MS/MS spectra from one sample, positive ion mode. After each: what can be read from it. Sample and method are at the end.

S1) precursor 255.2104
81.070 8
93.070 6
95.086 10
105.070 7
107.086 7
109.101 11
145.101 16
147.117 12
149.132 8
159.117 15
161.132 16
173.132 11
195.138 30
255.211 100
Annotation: Ion formula C19H27+; adduct and structure open. Eluted at 4.8 min.
Peak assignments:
- 81.070 C6H9+
- 93.070 C7H9+
- 95.086 C7H11+
- 105.070 C8H9+
- 107.086 C8H11+
- 109.101 C8H13+
- 145.101 C11H13+
- 147.117 C11H15+
- 149.132 C11H17+
- 159.117 C12H15+ loss of C7H12
- 161.132 C12H17+ loss of C7H10
- 173.132 C13H17+ loss of C6H10
- 255.211 C19H27+ (precursor)

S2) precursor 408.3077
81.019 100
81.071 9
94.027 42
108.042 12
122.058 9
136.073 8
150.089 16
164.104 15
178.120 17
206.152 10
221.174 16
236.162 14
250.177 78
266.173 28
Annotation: By mass alone: 81.071 C6H9+. Formula: undetermined. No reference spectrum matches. Eluted at 8.3 min.

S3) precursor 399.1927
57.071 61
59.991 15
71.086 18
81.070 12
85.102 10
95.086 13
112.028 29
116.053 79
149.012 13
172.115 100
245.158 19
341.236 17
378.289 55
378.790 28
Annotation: By mass alone: 95.086 C7H11+, 85.102 C6H13+, 81.070 C6H9+, 71.086 C5H11+. Formula: undetermined. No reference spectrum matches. Eluted at 8.4 min.

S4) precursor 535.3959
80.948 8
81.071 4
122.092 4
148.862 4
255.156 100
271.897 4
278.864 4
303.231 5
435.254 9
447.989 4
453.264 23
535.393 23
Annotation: Tentative composition C30H56NaO6+. Eluted at 8.5 min.
Peak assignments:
- 255.156 C12H24NaO4+
- 303.231 C18H32NaO2+
- 535.393 C30H56NaO6+ (precursor)

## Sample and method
Source: Homo sapiens
Mass spectrometer: Q Exactive
Method: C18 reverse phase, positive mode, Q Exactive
Clinical group: healthy
Extract: methanol-water (4:1)
Material: blood plasma
Title: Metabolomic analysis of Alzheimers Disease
Tags: Alzheimer's, Plasma, CSF
